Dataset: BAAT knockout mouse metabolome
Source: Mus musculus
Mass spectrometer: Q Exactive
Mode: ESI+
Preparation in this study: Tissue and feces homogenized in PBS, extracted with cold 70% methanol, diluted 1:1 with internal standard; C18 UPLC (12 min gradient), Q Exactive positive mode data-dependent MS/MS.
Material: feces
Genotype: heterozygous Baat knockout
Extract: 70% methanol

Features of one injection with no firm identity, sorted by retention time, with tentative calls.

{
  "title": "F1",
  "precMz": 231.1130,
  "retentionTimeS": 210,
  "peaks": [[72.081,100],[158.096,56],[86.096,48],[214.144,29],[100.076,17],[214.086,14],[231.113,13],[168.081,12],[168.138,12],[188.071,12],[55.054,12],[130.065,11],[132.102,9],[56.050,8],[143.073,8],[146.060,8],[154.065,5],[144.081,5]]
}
[M+H]+ of C13H14N2O2, probably Tetrahydroharman-3-carboxylic acid, CC1NC(C(=O)O)Cc2c1[nH]c1ccccc21. Estimated probability 0.78.
Assigned peaks: 55.054 C4H7+ | 56.050 C3H6N+ | 72.081 C4H10N+ | 100.076 C5H10NO+ | 130.065 C9H8N+ indolylmethyl (quinolinium) | 144.081 C10H10N+ loss of C3H5NO2 | 146.060 C9H8NO+ loss of C4H7NO | 154.065 C11H8N+ loss of C2H7NO2 | 158.096 C11H12N+ loss of C2H3NO2 | 168.081 C12H10N+ loss of CH5NO2 | 188.071 C11H10NO2+ loss of C2H5N | 214.086 C13H12NO2+ loss of NH3 | 231.113 C13H15N2O2+ precursor
Possible structures for C13H14N2O2 [M+H]+ (probability): Tetrahydroharman-3-carboxylic acid, CC1NC(C(=O)O)Cc2c1[nH]c1ccccc21 78% | CC1c2c([nH]c3ccccc23)CNC1C(=O)O 4% | not listed 18%

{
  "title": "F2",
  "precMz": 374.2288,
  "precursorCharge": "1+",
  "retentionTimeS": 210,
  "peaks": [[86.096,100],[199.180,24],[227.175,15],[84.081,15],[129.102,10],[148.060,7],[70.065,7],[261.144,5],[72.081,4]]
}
Tentatively Ile-Ile-Glu, CCC(C)C(N)C(=O)NC(C(=O)NC(CCC(=O)O)C(=O)O)C(C)CC or a related isomer (C17H31N3O6, [M+H]+). Estimated probability 0.51.
Assigned peaks: 70.065 C4H8N+ | 84.081 C5H10N+ | 86.096 C5H12N+ | 129.102 C6H13N2O+ | 148.060 C5H10NO4+ | 199.180 C11H23N2O+ | 227.175 C12H23N2O2+ | 261.144 C11H21N2O5+
Possible structures for C17H31N3O6 [M+H]+ (probability): Ile-Ile-Glu, CCC(C)C(N)C(=O)NC(C(=O)NC(CCC(=O)O)C(=O)O)C(C)CC 17% | Leu-Leu-Glu, CC(C)CC(N)C(=O)NC(CC(C)C)C(=O)NC(CCC(=O)O)C(=O)O 10% | Ile-Leu-Glu, CCC(C)C(N)C(=O)NC(CC(C)C)C(=O)NC(CCC(=O)O)C(=O)O 7% | Leu-Ile-Glu, CCC(C)C(NC(=O)C(N)CC(C)C)C(=O)NC(CCC(=O)O)C(=O)O 5% | not listed 61%

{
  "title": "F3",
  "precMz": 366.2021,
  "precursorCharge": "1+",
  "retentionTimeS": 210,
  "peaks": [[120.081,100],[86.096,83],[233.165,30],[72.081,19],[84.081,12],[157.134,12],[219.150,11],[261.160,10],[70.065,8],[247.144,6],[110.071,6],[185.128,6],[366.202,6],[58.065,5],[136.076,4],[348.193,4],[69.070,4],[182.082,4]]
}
Tentatively Phe-Leu-Ser, CC(C)CC(NC(=O)C(N)Cc1ccccc1)C(=O)NC(CO)C(=O)O or a related isomer (C18H27N3O5, [M+H]+). Estimated probability 0.53.
Assigned peaks: 58.065 C3H8N+ | 69.070 C5H9+ | 70.065 C4H8N+ | 72.081 C4H10N+ | 84.081 C5H10N+ | 86.096 C5H12N+ | 110.071 C5H8N3+ | 120.081 C8H10N+ | 136.076 C8H10NO+ | 157.134 C8H17N2O+ | 185.128 C9H17N2O2+ | 219.150 C13H19N2O+ | 233.165 C14H21N2O+ | 247.144 C14H19N2O2+ | 261.160 C15H21N2O2+ | 348.193 C18H26N3O4+ loss of H2O | 366.202 C18H28N3O5+ precursor
Possible structures for C18H27N3O5 [M+H]+ (probability): Phe-Ile-Ser, CCC(C)C(NC(=O)C(N)Cc1ccccc1)C(=O)NC(CO)C(=O)O 17% | Phe-Leu-Ser, CC(C)CC(NC(=O)C(N)Cc1ccccc1)C(=O)NC(CO)C(=O)O 17% | Leu-Phe-Ser, CC(C)CC(N)C(=O)NC(Cc1ccccc1)C(=O)NC(CO)C(=O)O 3% | not listed 63%

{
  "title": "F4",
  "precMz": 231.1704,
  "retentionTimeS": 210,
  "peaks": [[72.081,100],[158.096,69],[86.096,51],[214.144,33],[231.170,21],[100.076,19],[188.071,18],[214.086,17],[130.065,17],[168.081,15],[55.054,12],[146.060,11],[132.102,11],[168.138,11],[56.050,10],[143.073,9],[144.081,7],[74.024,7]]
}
Likely formula C11H22N2O3 ([M+H]+, ion C11H23N2O3+). Estimated probability 0.99.
Assigned peaks: 55.054 C4H7+ | 56.050 C3H6N+ | 72.081 C4H10N+ | 74.024 C2H4NO2+ | 86.096 C5H12N+ | 100.076 C5H10NO+ | 132.102 C6H14NO2+ loss of C5H9NO | 168.138 C10H18NO+ loss of CH5NO2 | 214.144 C11H20NO3+ loss of NH3 | 231.170 C11H23N2O3+ precursor
Possible structures for C11H22N2O3 [M+H]+ (probability): Valylleucine, CC(C)CC(NC(=O)C(N)C(C)C)C(=O)O 20% | ValylIsoleucine, CCC(C)C(NC(=O)C(N)C(C)C)C(=O)O 8% | 2-(5-aminopentanoylamino)-4-methylpentanoic acid, CC(C)CC(NC(=O)CCCCN)C(=O)O 5% | not listed 67%

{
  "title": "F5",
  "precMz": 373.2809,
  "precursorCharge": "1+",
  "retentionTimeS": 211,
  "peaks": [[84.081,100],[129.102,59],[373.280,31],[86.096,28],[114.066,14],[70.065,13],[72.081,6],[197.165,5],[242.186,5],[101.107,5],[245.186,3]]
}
Tentatively Leu-Lys-Leu, CC(C)CC(N)C(=O)NC(CCCCN)C(=O)NC(CC(C)C)C(=O)O or a related isomer (C18H36N4O4, [M+H]+). Estimated probability 0.52.
Assigned peaks: 70.065 C4H8N+ | 72.081 C4H10N+ | 84.081 C5H10N+ | 86.096 C5H12N+ | 101.107 C5H13N2+ | 114.066 C4H8N3O+ | 129.102 C6H13N2O+ | 197.165 C11H21N2O+ | 242.186 C12H24N3O2+ | 373.280 C18H37N4O4+ precursor

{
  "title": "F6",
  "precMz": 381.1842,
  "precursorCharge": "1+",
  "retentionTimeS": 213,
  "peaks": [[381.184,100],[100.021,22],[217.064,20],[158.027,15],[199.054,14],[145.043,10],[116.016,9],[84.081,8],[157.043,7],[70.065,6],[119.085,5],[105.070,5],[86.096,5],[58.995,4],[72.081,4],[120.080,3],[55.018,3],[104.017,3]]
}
Formula candidates: C19H29N2O4S+, score 0.73. The first would be C19H28N2O4S as [M+H]+. Assuming C19H29N2O4S+: main product ions: 217.064 C8H13N2O3S+, 158.027 C6H8NO2S+, 157.043 C6H9N2OS+, 145.043 C5H9N2OS+, 120.080 C8H10N+, 119.085 C9H11+, 116.016 C4H6NOS+, 105.070 C8H9+, 104.017 C3H6NOS+, 100.021 C4H6NS+, 86.096 C5H12N+, 84.081 C5H10N+, 72.081 C4H10N+, 70.065 C4H8N+, 58.995 C2H3S+, 55.018 C3H3O+.

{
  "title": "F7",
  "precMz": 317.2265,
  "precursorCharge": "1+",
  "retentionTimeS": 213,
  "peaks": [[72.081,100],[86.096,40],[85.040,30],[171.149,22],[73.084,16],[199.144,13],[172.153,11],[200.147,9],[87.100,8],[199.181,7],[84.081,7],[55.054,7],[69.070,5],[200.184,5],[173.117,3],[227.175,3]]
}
Tentatively CC(C)C(N)C(=O)NC(C(=O)NC(C(=O)O)C(C)C)C(C)C or a related isomer (C15H29N3O4, [M+H]+). The selected precursor is its M+1 isotope peak. Estimated probability 0.68.

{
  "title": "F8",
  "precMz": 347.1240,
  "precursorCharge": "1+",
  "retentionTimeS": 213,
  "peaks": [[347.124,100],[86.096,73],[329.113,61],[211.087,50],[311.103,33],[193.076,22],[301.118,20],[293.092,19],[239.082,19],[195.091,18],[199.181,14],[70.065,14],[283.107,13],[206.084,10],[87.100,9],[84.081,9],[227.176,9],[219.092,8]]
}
Likely formula C17H18N2O6 ([M+H]+, ion C17H19N2O6+). Estimated probability 0.90.
Assigned peaks: 70.065 C4H8N+ | 84.081 C5H10N+ | 86.096 C5H12N+ | 193.076 C13H9N2+ | 195.091 C13H11N2+ | 206.084 C14H10N2+• | 211.087 C13H11N2O+ | 219.092 C15H11N2+ | 239.082 C14H11N2O2+ | 283.107 C16H15N2O3+ loss of CH2O2 + H2O | 293.092 C17H13N2O3+ loss of 3 H2O | 301.118 C16H17N2O4+ loss of CH2O2 | 311.103 C17H15N2O4+ loss of 2 H2O | 329.113 C17H17N2O5+ loss of H2O | 347.124 C17H19N2O6+ precursor
Possible structures for C17H18N2O6 [M+H]+ (probability): O=C(O)c1cc2c([nH]c3ccccc32)c(C(O)CC(O)C(O)CO)n1 (in silico) 18% | not listed 82%

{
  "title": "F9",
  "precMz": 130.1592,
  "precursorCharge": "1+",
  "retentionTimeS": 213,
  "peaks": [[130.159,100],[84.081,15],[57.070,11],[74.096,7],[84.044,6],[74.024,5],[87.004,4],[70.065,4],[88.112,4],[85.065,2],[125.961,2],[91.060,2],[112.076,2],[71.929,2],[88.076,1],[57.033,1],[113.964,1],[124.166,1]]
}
Tentative composition C8H20N+.

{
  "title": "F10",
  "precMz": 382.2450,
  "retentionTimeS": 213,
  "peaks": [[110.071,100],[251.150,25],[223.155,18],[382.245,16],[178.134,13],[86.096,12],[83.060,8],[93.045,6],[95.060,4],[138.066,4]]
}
Tentatively CCC(C)C(N)C(=O)NC(Cc1cnc[nH]1)C(=O)NC(CC(C)C)C(=O)O or a related isomer (C18H31N5O4, [M+H]+). Estimated probability 0.52.
Assigned peaks: 83.060 C4H7N2+ | 86.096 C5H12N+ | 93.045 C5H5N2+ | 95.060 C5H7N2+ | 110.071 C5H8N3+ | 178.134 C10H16N3+ | 223.155 C11H19N4O+ | 251.150 C12H19N4O2+ | 382.245 C18H32N5O4+ precursor
Possible structures for C18H31N5O4 [M+H]+ (probability): CC(C)CC(N)C(=O)NC(Cc1cnc[nH]1)C(=O)NC(CC(C)C)C(=O)O 15% | CCC(C)C(NC(=O)C(Cc1cnc[nH]1)NC(=O)C(N)CC(C)C)C(=O)O 9% | CCC(C)C(N)C(=O)NC(Cc1cnc[nH]1)C(=O)NC(CC(C)C)C(=O)O 5% | CCC(C)C(N)C(=O)NC(Cc1cnc[nH]1)C(=O)NC(C(=O)O)C(C)CC 4% | not listed 67%

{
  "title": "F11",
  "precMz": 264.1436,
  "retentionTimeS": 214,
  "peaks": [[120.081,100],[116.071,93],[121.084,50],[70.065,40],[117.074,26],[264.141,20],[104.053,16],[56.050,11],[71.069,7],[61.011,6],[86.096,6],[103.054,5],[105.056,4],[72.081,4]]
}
Small ions: 120.081 C8H10N+, 116.071 C5H10NO2+, 86.096 C5H12N+, 70.065 C4H8N+, 56.050 C3H6N+. Often a marker: 120.081 (phenylalanine immonium), 70.065 (proline immonium); isomers are possible.

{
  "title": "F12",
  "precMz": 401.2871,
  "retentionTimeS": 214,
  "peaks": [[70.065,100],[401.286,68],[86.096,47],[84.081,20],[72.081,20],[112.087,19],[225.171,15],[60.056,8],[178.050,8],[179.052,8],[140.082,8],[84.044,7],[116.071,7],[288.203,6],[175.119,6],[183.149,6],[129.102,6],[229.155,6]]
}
Likely isoleucylleucylarginine, CCC(C)C(N)C(=O)NC(CC(C)C)C(=O)NC(CCCN=C(N)N)C(=O)O or a close isomer (C18H36N6O4, [M+H]+). Estimated probability 0.89.
Assigned peaks: 70.065 C4H8N+ | 72.081 C4H10N+ | 84.044 C4H6NO+ | 84.081 C5H10N+ | 86.096 C5H12N+ | 112.087 C5H10N3+ | 116.071 C5H10NO2+ | 129.102 C6H13N2O+ | 140.082 C6H10N3O+ | 175.119 C6H15N4O2+ | 178.050 C9H8NO3+ | 183.149 C10H19N2O+ | 225.171 C11H21N4O+ | 229.155 C11H21N2O3+ | 288.203 C12H26N5O3+ | 401.286 C18H37N6O4+ precursor

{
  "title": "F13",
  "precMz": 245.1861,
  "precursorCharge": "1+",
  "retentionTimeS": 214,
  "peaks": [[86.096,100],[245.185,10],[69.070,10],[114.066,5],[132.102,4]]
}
Tentatively H-Leu-Ile-OH, CCC(C)C(NC(=O)C(N)CC(C)C)C(=O)O or a related isomer (C12H24N2O3, [M+H]+). Likely class: Carboxylic acids and derivatives. Estimated probability 0.52.
Assigned peaks: 69.070 C5H9+ | 86.096 C5H12N+ | 132.102 C6H14NO2+ | 245.185 C12H25N2O3+ precursor
Possible structures for C12H24N2O3 [M+H]+ (probability): Isoleucylisoleucine, CCC(C)C(N)C(=O)NC(C(=O)O)C(C)CC 6% | Leucylleucine, CC(C)CC(N)C(=O)NC(CC(C)C)C(=O)O 5% | H-Leu-Ile-OH, CCC(C)C(NC(=O)C(N)CC(C)C)C(=O)O 5% | H-Ile-Leu-OH, CCC(C)C(N)C(=O)NC(CC(C)C)C(=O)O 4% | not listed 80%

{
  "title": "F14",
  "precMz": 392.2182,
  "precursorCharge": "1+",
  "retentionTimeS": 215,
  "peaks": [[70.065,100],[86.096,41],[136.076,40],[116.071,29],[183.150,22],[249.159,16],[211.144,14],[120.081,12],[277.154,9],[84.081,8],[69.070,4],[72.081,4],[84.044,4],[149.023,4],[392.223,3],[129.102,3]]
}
Tentatively Ile-Tyr-Pro, CCC(C)C(N)C(=O)NC(Cc1ccc(O)cc1)C(=O)N1CCCC1C(=O)O or a related isomer (C20H29N3O5, [M+H]+). Estimated probability 0.52.
Assigned peaks: 69.070 C5H9+ | 70.065 C4H8N+ | 72.081 C4H10N+ | 84.081 C5H10N+ | 86.096 C5H12N+ | 116.071 C5H10NO2+ | 120.081 C8H10N+ | 136.076 C8H10NO+ | 183.150 C10H19N2O+ | 211.144 C11H19N2O2+ | 249.159 C14H21N2O2+ | 277.154 C15H21N2O3+
Possible structures for C20H29N3O5 [M+H]+ (probability): Ile-Tyr-Pro, CCC(C)C(N)C(=O)NC(Cc1ccc(O)cc1)C(=O)N1CCCC1C(=O)O 11% | Leu-Tyr-Pro, CC(C)CC(N)C(=O)NC(Cc1ccc(O)cc1)C(=O)N1CCCC1C(=O)O 9% | not listed 80%

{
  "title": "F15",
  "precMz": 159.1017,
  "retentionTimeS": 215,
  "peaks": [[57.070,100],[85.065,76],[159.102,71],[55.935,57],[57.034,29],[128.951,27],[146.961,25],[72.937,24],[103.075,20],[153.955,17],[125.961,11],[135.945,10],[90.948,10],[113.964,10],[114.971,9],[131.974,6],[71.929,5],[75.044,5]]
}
Tentative composition C8H15O3+. Estimated probability 0.74.
Assigned peaks: 57.034 C3H5O+ | 57.070 C4H9+ | 75.044 C3H7O2+ loss of C5H8O | 85.065 C5H9O+ loss of C3H6O2 | 103.075 C5H11O2+ loss of C3H4O | 159.102 C8H15O3+ precursor
Possible structures for C8H16O4 [M+H-H2O]+ (probability): pentanoic acid 2,3-dihydroxy-propyl ester, CCCCC(=O)OCC(O)CO 15% | 1,3-dihydroxypropan-2-yl 3-methylbutanoate, CC(C)CC(=O)OC(CO)CO 10% | 3-(3-methylbutyryl)-glycerol, CC(C)CC(=O)OCC(O)CO 10% | not listed 65%

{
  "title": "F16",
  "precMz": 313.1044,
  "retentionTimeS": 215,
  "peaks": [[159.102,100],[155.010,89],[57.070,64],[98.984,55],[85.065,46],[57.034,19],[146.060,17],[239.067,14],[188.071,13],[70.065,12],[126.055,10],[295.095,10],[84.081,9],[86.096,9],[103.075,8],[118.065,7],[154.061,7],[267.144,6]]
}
Small ions: 159.102 C8H15O3+, 154.061 C6H8N3O2+, 126.055 C6H8NO2+, 118.065 C8H8N+, 103.075 C5H11O2+, 86.096 C5H12N+, 85.065 C5H9O+, 84.081 C5H10N+, 70.065 C4H8N+, 57.070 C4H9+, 57.034 C3H5O+.

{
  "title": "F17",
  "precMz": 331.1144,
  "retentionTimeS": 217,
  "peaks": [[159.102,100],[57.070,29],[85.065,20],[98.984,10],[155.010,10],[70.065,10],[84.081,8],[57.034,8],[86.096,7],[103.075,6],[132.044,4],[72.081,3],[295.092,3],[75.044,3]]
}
Tentative composition C11H24O9P+. Another ion of the same compound would help confirm this. Estimated probability 0.52.
Assigned peaks: 57.034 C3H5O+ | 57.070 C4H9+ | 85.065 C5H9O+ | 98.984 H4O4P+ | 103.075 C5H11O2+ | 155.010 C3H8O5P+ | 159.102 C8H15O3+

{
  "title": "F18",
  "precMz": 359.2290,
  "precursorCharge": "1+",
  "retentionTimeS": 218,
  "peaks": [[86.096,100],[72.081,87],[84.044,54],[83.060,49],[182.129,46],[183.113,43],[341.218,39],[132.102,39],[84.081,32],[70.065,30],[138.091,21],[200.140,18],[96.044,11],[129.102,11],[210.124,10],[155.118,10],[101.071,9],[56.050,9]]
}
Tentatively Gln-Val-Leu, CC(C)CC(NC(=O)C(NC(=O)C(N)CCC(N)=O)C(C)C)C(=O)O or a related isomer (C16H30N4O5, [M+H]+). Estimated probability 0.51.
Assigned peaks: 56.050 C3H6N+ | 70.065 C4H8N+ | 72.081 C4H10N+ | 83.060 C4H7N2+ | 84.044 C4H6NO+ | 84.081 C5H10N+ | 86.096 C5H12N+ | 96.044 C5H6NO+ | 101.071 C4H9N2O+ | 129.102 C6H13N2O+ | 132.102 C6H14NO2+ | 138.091 C8H12NO+ | 155.118 C8H15N2O+ | 182.129 C9H16N3O+ | 183.113 C9H15N2O2+ | 200.140 C9H18N3O2+ | 210.124 C10H16N3O2+ | 341.218 C16H29N4O4+ loss of H2O
Possible structures for C16H30N4O5 [M+H]+ (probability): Gln-Val-Leu, CC(C)CC(NC(=O)C(NC(=O)C(N)CCC(N)=O)C(C)C)C(=O)O 26% | Gln-Val-Ile, CCC(C)C(NC(=O)C(NC(=O)C(N)CCC(N)=O)C(C)C)C(=O)O 7% | not listed 67%

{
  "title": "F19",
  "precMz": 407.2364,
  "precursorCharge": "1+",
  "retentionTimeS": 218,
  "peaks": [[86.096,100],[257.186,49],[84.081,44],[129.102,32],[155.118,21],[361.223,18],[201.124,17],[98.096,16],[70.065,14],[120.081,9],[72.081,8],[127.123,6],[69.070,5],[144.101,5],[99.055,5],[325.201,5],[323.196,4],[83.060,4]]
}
Small ions: 155.118 C8H15N2O+, 129.102 C6H13N2O+, 127.123 C7H15N2+, 120.081 C8H10N+, 98.096 C6H12N+, 86.096 C5H12N+, 84.081 C5H10N+, 72.081 C4H10N+, 70.065 C4H8N+, 69.070 C5H9+. Often a marker: 86.096 (leucine or isoleucine immonium), 84.081 (lysine or pipecolate immonium); isomers are possible. Formula candidates: C22H35N2O3S+, score 0.47.

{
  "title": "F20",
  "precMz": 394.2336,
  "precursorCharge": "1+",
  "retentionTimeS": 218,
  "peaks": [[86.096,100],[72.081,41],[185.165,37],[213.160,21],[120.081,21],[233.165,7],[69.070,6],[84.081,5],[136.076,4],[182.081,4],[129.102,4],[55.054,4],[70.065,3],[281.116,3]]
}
Tentatively Leu-Val-Tyr, CC(C)CC(N)C(=O)NC(C(=O)NC(Cc1ccc(O)cc1)C(=O)O)C(C)C or a related isomer (C20H31N3O5, [M+H]+). Estimated probability 0.52.
Assigned peaks: 69.070 C5H9+ | 72.081 C4H10N+ | 84.081 C5H10N+ | 86.096 C5H12N+ | 120.081 C8H10N+ | 136.076 C8H10NO+ | 182.081 C9H12NO3+ | 185.165 C10H21N2O+ | 213.160 C11H21N2O2+ | 233.165 C14H21N2O+
Possible structures for C20H31N3O5 [M+H]+ (probability): Leu-Val-Tyr, CC(C)CC(N)C(=O)NC(C(=O)NC(Cc1ccc(O)cc1)C(=O)O)C(C)C 41% | Ile-Val-Tyr, CCC(C)C(N)C(=O)NC(C(=O)NC(Cc1ccc(O)cc1)C(=O)O)C(C)C 12% | not listed 47%

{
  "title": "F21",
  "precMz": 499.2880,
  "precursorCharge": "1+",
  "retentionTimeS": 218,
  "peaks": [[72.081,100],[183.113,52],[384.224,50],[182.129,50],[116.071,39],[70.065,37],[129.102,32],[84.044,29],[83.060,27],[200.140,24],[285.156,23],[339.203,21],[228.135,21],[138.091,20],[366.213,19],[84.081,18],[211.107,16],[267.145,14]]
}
Likely formula C22H38N6O7 ([M+H]+, ion C22H39N6O7+). Estimated probability 0.84.
Assigned peaks: 70.065 C4H8N+ | 72.081 C4H10N+ | 83.060 C4H7N2+ | 84.044 C4H6NO+ | 84.081 C5H10N+ | 116.071 C5H10NO2+ | 129.102 C6H13N2O+ | 138.091 C8H12NO+ | 182.129 C9H16N3O+ | 183.113 C9H15N2O2+ | 200.140 C9H18N3O2+ | 211.107 C10H15N2O3+ | 228.135 C10H18N3O3+ | 267.145 C12H19N4O3+ | 285.156 C12H21N4O4+ | 339.203 C16H27N4O4+ | 366.213 C17H28N5O4+ | 384.224 C17H30N5O5+
Possible structures for C22H38N6O7 [M+H]+ (probability): CC(C)C(NC(=O)C(N)CCC(N)=O)C(=O)NCC(=O)NC(C(=O)N1CCCC1C(=O)O)C(C)C (in silico) 12% | not listed 88%

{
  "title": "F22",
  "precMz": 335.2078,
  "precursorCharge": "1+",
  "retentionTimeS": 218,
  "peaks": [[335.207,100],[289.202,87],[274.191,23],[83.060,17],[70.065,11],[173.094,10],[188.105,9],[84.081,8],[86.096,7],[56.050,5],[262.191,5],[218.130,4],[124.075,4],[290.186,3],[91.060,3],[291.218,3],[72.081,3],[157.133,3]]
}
Precursor loses CH2O2 to 289.202. Formula candidates: C17H27N4O3+, score 0.84. The first would be C17H26N4O3 as [M+H]+. Assuming C17H27N4O3+: fragments: 289.202 C16H25N4O+, 274.191 C16H24N3O+, 262.191 C15H24N3O+, 124.075 C7H10NO+, 86.096 C5H12N+, 84.081 C5H10N+, 83.060 C4H7N2+, 70.065 C4H8N+, 56.050 C3H6N+.

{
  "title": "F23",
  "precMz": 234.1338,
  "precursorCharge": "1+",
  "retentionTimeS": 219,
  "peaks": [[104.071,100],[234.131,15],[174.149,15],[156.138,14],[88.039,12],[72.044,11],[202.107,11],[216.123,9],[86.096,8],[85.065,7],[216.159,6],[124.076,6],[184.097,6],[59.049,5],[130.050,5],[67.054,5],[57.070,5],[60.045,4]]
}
[M+H]+ of C10H19NO5; best candidate, uncertain: Methyl pantothenate, COC(=O)CCNC(=O)C(O)C(C)(C)CO. Estimated probability 0.60.
Assigned peaks: 57.070 C4H9+ | 59.049 C3H7O+ | 60.045 C2H6NO+ | 67.054 C5H7+ | 72.044 C3H6NO+ | 85.065 C5H9O+ | 86.096 C5H12N+ | 88.039 C3H6NO2+ | 104.071 C4H10NO2+ | 124.076 C7H10NO+ | 130.050 C5H8NO3+ | 156.138 C9H18NO+ loss of CH2O4 | 184.097 C9H14NO3+ loss of CH6O2 | 202.107 C9H16NO4+ loss of CH4O | 216.123 C10H18NO4+ loss of H2O | 234.131 C10H20NO5+ precursor
Possible structures for C10H19NO5 [M+H]+ (probability): Methyl pantothenate, COC(=O)CCNC(=O)C(O)C(C)(C)CO 60% | not listed 40%

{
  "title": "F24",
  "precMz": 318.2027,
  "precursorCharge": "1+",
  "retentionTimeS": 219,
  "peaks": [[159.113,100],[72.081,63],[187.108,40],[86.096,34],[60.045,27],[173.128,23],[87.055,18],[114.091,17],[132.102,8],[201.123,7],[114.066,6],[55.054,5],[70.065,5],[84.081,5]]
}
Tentatively Ser-Val-Leu, CC(C)CC(NC(=O)C(NC(=O)C(N)CO)C(C)C)C(=O)O or a related isomer (C14H27N3O5, [M+H]+). Estimated probability 0.52.
Assigned peaks: 55.054 C4H7+ | 60.045 C2H6NO+ | 70.065 C4H8N+ | 72.081 C4H10N+ | 84.081 C5H10N+ | 86.096 C5H12N+ | 87.055 C3H7N2O+ | 114.066 C4H8N3O+ | 114.091 C6H12NO+ | 132.102 C6H14NO2+ | 159.113 C7H15N2O2+ | 173.128 C8H17N2O2+ | 187.108 C8H15N2O3+ | 201.123 C9H17N2O3+
Possible structures for C14H27N3O5 [M+H]+ (probability): Ser-Val-Ile, CCC(C)C(NC(=O)C(NC(=O)C(N)CO)C(C)C)C(=O)O 20% | Ser-Val-Leu, CC(C)CC(NC(=O)C(NC(=O)C(N)CO)C(C)C)C(=O)O 15% | Ser-Leu-Val, CC(C)CC(NC(=O)C(N)CO)C(=O)NC(C(=O)O)C(C)C 7% | not listed 58%

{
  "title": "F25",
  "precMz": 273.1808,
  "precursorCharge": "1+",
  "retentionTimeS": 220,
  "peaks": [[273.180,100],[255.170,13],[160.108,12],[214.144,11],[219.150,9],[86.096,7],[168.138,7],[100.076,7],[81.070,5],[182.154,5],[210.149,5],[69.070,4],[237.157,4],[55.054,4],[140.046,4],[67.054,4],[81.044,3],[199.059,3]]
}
Tentative composition C13H25N2O4+. Estimated probability 0.53.
Assigned peaks: 55.054 C4H7+ | 67.054 C5H7+ | 69.070 C5H9+ | 81.044 C4H5N2+ | 81.070 C6H9+ | 86.096 C5H12N+ | 100.076 C5H10NO+ | 140.046 C7H8O3+• | 168.138 C10H18NO+ | 182.154 C11H20NO+ loss of C2H5NO3 | 210.149 C12H20NO2+ loss of CH5NO2 | 214.144 C11H20NO3+ loss of C2H5NO | 219.150 C13H19N2O+ loss of 3 H2O | 255.170 C13H23N2O3+ loss of H2O | 273.180 C13H25N2O4+ precursor
